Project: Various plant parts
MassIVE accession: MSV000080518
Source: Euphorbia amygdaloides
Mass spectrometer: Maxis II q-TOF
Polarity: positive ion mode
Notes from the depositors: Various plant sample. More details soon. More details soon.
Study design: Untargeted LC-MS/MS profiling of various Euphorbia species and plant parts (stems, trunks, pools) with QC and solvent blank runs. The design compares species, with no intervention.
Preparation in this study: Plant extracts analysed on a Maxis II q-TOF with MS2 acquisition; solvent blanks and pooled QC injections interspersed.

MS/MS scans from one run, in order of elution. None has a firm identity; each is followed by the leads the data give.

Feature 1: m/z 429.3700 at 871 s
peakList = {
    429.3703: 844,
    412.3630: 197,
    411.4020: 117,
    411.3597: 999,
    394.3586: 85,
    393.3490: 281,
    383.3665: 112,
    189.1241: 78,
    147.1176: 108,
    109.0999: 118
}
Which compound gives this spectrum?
Best ion formula, uncertain: C29H49O2+. This ion alone may not settle the call. Confidence 0.55.
Peak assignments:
  109.0999: C8H13+
  383.3665: C28H47+ (loss of CH2O2)
  393.3490: C29H45+ (loss of 2 H2O)
  411.3597: C29H47O+ (loss of H2O)
  429.3703: C29H49O2+ precursor

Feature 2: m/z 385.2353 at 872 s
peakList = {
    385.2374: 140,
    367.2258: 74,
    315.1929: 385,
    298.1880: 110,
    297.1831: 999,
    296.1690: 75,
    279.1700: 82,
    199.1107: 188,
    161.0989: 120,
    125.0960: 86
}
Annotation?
Likely formula C24H32O4 ([M+H]+, ion C24H33O4+). Class: Prenol lipids. Confidence 0.72.
Peak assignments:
  125.0960: C8H13O+
  199.1107: C14H15O+
  297.1831: C20H25O2+ (loss of C4H8O2)
  315.1929: C20H27O3+ (loss of C4H6O)
  367.2258: C24H31O3+ (loss of H2O)
  385.2374: C24H33O4+ precursor

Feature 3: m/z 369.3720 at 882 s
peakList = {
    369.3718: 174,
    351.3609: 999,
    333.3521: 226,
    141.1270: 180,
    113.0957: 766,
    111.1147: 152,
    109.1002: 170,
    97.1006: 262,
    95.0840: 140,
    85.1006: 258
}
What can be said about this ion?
Mass differences fit H2O to 351.3609. Candidate ion formulas, none certain: C24H49O2+ (61% of fragment height). If right, neutral C24H48O2, [M+H]+. Under C24H49O2+: fragment formulas: 351.3609 C24H47O+, 141.1270 C9H17O+, 113.0957 C7H13O+, 109.1002 C8H13+, 97.1006 C7H13+, 85.1006 C6H13+.

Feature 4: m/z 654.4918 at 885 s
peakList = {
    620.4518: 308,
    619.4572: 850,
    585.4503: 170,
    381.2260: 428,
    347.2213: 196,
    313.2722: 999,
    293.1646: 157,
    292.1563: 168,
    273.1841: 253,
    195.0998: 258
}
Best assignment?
Best ion formula, uncertain: C37H68NO8+. Confidence 0.81.
Peak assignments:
  195.0998: C11H15O3+
  273.1841: C18H25O2+
  313.2722: C19H37O3+
  347.2213: C21H31O4+
  381.2260: C21H33O6+

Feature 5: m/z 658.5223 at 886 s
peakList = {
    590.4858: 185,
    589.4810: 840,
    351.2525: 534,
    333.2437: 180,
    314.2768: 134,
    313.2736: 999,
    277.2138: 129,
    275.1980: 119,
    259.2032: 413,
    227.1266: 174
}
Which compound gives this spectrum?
Unknown.

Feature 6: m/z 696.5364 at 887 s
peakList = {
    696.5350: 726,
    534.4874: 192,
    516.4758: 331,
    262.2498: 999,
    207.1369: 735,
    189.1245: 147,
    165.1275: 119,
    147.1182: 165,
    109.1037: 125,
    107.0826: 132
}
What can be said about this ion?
Best ion formula, uncertain: C40H74NO8+. A better scan would help confirm this.

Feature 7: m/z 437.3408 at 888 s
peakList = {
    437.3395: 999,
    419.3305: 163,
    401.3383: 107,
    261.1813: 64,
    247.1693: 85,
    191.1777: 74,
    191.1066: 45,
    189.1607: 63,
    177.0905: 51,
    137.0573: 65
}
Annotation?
The ion is C30H45O2+.

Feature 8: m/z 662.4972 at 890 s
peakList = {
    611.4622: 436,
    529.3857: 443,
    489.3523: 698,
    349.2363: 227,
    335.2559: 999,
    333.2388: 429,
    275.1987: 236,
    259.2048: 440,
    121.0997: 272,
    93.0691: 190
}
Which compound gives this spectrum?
Best ion formula, uncertain: C37H69NNaO7+. This ion alone may not settle the call. Confidence 0.78.
Peak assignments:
  93.0691: C7H9+
  259.2048: C18H27O+
  275.1987: C18H27O2+
  333.2388: C19H34NaO3+
  335.2559: C21H35O3+
  349.2363: C21H33O4+
  489.3523: C28H50NaO5+

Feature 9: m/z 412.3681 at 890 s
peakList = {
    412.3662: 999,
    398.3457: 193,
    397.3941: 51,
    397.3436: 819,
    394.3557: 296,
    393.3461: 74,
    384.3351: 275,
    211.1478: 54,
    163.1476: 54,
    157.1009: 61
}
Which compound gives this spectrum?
Mass differences fit H2O to 394.3557, C2H4 to 384.3351. By mass alone: 163.1476 C12H19+, 157.1009 C12H13+.

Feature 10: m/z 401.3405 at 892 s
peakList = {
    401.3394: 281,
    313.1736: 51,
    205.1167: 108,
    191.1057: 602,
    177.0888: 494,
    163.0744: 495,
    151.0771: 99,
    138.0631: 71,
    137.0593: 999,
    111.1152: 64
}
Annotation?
The ion is C27H45O2+. Class: Prenol lipids. A better scan would help confirm this. Confidence 0.98.
Peak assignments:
  137.0593: C8H9O2+
  163.0744: C10H11O2+
  191.1057: C12H15O2+
  401.3394: C27H45O2+ precursor
Possible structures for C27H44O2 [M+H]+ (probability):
  CC(=CCCC1(C)CCc2cc(O)cc(C)c2O1)CCCC(C)CCCC(C)C 30%
  not listed 70%

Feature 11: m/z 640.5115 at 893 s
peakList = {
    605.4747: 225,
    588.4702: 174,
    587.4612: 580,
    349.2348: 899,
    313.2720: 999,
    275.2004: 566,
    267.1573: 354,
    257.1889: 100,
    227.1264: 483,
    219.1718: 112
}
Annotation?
Best ion formula, uncertain: C37H70NO7+.
Peak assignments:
  227.1264: C12H19O4+
  257.1889: C18H25O+
  267.1573: C15H23O4+
  313.2720: C19H37O3+
  349.2348: C21H33O4+
  587.4612: C37H63O5+ (loss of 2 H2O + NH3)
  588.4702: C37H64O5+•
  605.4747: C37H65O6+ (loss of H2O + NH3)

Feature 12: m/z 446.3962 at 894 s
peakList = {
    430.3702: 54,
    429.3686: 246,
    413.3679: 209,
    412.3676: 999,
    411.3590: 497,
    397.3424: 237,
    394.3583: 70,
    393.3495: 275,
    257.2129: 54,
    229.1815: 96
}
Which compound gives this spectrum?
Likely formula C29H48O2 ([M+NH4]+, ion C29H52NO2+). Confidence 0.88.
Peak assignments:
  393.3495: C29H45+ (loss of 2 H2O + NH3)
  397.3424: C28H45O+ (loss of CH7NO)
  411.3590: C29H47O+ (loss of H2O + NH3)
  412.3676: C29H48O+•
  429.3686: C29H49O2+ (loss of NH3)

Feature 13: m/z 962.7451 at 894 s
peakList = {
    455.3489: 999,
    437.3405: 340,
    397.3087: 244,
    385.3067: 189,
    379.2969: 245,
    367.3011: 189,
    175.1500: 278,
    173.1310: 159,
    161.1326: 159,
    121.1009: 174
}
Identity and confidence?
Tentatively Hederagenin, CC1(C)CCC2(C(=O)O)CCC3(C)C(=CCC4C5(C)CCC(O)C(C)(CO)C5CCC43C)C2C1 or a related isomer (C30H48O4, [2M+NH4]+). This ion alone may not settle the call. Confidence 0.54.
Peak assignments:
  173.1310: C13H17+
  379.2969: C27H39O+
  385.3067: C26H41O2+
  397.3087: C27H41O2+
  437.3405: C30H45O2+
  455.3489: C30H47O3+

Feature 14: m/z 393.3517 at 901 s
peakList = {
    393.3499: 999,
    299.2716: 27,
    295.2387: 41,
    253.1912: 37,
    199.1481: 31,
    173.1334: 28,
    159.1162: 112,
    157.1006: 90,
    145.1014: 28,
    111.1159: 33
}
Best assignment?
Best ion formula, uncertain: C29H45+. A better scan would help confirm this. Confidence 0.79.
Peak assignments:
  111.1159: C8H15+
  145.1014: C11H13+
  157.1006: C12H13+
  159.1162: C12H15+
  299.2716: C22H35+ (loss of C7H10)
  393.3499: C29H45+ precursor

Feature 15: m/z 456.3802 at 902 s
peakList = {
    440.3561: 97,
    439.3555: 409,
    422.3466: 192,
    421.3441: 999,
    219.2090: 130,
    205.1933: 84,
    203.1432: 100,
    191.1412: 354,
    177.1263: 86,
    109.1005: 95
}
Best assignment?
Likely formula C30H46O2 ([M+NH4]+, ion C30H50NO2+). Confidence 0.89.
Peak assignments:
  109.1005: C8H13+
  177.1263: C12H17O+
  191.1412: C13H19O+
  205.1933: C15H25+
  219.2090: C16H27+
  421.3441: C30H45O+ (loss of H2O + NH3)
  439.3555: C30H47O2+ (loss of NH3)

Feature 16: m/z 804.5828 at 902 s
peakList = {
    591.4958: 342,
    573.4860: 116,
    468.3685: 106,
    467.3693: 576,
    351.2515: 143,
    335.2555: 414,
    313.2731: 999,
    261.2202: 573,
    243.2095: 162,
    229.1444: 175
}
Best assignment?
Not annotated.

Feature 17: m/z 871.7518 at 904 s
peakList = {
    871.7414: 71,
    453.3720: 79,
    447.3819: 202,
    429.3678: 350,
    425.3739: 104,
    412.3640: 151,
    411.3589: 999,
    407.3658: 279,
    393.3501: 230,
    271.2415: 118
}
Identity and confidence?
Best ion formula, uncertain: C59H99O4+. Confidence 0.57.
Peak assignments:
  271.2415: C20H31+
  393.3501: C29H45+
  407.3658: C30H47+
  411.3589: C29H47O+
  425.3739: C30H49O+
  447.3819: C29H51O3+
  453.3720: C31H49O2+
  871.7414: C59H99O4+ precursor

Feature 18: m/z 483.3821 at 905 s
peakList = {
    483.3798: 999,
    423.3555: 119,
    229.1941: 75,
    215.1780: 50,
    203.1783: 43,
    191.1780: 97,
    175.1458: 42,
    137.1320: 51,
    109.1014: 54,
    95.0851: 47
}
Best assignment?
The ion is C32H51O3+. Class: Prenol lipids. Confidence 0.99.
Peak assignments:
  95.0851: C7H11+
  109.1014: C8H13+
  137.1320: C10H17+
  191.1780: C14H23+
  203.1783: C15H23+
  215.1780: C16H23+
  229.1941: C17H25+
  483.3798: C32H51O3+ precursor

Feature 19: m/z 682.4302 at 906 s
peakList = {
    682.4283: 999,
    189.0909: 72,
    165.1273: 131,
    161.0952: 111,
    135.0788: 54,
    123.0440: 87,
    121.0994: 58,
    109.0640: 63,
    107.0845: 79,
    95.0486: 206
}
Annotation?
By mass alone: 123.0440 C7H7O2+, 107.0845 C8H11+, 95.0486 C6H7O+.

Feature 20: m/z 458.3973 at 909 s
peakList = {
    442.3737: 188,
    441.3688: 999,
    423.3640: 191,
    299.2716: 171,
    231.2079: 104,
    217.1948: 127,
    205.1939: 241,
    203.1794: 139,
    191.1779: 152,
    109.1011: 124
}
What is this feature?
Likely formula C30H48O2 ([M+NH4]+, ion C30H52NO2+). A better scan would help confirm this. Confidence 0.92.
Peak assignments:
  109.1011: C8H13+
  191.1779: C14H23+
  205.1939: C15H25+
  217.1948: C16H25+
  299.2716: C22H35+
  441.3688: C30H49O2+ (loss of NH3)

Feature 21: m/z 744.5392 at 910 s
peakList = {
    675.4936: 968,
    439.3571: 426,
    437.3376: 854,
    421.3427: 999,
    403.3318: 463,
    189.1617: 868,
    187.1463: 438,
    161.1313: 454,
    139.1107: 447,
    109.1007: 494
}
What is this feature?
By mass alone: 109.1007 C8H13+.

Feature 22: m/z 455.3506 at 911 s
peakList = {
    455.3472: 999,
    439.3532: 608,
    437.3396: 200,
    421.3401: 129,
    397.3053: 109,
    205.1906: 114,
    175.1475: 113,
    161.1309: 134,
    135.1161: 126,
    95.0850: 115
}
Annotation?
The ion is C30H47O3+.

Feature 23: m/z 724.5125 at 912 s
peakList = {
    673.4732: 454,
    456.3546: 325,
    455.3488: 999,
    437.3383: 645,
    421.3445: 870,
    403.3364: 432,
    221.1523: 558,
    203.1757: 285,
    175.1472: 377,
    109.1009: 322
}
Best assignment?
Best ion formula, uncertain: C44H70NO7+. Confidence 0.56.
Peak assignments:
  109.1009: C8H13+
  175.1472: C13H19+
  221.1523: C14H21O2+
  421.3445: C30H45O+
  437.3383: C30H45O2+
  455.3488: C30H47O3+

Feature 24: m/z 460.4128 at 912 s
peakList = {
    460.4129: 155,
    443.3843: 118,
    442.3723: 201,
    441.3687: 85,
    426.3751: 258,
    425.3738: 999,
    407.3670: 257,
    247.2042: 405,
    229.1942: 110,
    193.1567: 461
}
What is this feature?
Best ion formula, uncertain: C30H54NO2+. Confidence 0.68.
Peak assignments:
  193.1567: C13H21O+
  229.1942: C17H25+
  247.2042: C17H27O+
  425.3738: C30H49O+ (loss of H2O + NH3)
  443.3843: C30H51O2+ (loss of NH3)
  460.4129: C30H54NO2+ precursor

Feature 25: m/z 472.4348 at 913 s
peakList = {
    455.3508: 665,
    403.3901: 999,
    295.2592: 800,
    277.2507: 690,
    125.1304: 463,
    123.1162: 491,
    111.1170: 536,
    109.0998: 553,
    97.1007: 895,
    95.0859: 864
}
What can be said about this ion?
By mass alone: 123.1162 C9H15+, 111.1170 C8H15+, 109.0998 C8H13+, 97.1007 C7H13+.

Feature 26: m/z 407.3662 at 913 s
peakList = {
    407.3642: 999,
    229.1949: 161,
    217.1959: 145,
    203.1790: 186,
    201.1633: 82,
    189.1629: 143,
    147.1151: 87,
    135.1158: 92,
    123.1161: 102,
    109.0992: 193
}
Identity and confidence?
The ion is C30H47+. Confidence 0.96.
Peak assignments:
  123.1161: C9H15+
  135.1158: C10H15+
  147.1151: C11H15+
  189.1629: C14H21+
  201.1633: C15H21+
  203.1790: C15H23+
  229.1949: C17H25+
  407.3642: C30H47+ precursor
Possible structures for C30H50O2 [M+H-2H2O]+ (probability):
  Betulin, C=C(C)C1CCC2(CO)CCC3(C)C(CCC4C5(C)CCC(O)C(C)(C)C5CCC43C)C12 13%
  not listed 87%

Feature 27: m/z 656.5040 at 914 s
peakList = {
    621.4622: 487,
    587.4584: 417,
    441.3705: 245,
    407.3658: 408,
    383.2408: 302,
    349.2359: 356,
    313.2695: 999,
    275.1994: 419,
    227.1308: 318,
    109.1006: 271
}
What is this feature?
By mass alone: 109.1006 C8H13+.

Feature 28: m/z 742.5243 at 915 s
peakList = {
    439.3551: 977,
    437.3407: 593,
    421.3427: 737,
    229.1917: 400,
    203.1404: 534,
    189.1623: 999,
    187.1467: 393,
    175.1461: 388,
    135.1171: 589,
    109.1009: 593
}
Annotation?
Best ion formula, uncertain: C44H72NO8+. Confidence 0.70.
Peak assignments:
  109.1009: C8H13+
  187.1467: C14H19+
  189.1623: C14H21+
  421.3427: C30H45O+
  437.3407: C30H45O2+
  439.3551: C30H47O2+

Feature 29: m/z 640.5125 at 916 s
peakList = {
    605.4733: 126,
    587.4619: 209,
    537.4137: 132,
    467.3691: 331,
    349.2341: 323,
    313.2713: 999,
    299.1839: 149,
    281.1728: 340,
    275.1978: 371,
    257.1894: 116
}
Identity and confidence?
Best ion formula, uncertain: C37H70NO7+.
Peak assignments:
  257.1894: C18H25O+
  275.1978: C18H27O2+
  281.1728: C16H25O4+
  299.1839: C16H27O5+
  313.2713: C19H37O3+
  349.2341: C21H33O4+
  467.3691: C28H51O5+
  537.4137: C32H57O6+
  587.4619: C37H63O5+ (loss of 2 H2O + NH3)
  605.4733: C37H65O6+ (loss of H2O + NH3)

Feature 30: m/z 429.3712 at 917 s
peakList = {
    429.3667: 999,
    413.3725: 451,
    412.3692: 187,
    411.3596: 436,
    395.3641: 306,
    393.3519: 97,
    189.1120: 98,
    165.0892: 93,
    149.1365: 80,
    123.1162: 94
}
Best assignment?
Mass differences fit H2O to 411.3596. By mass alone: 123.1162 C9H15+.
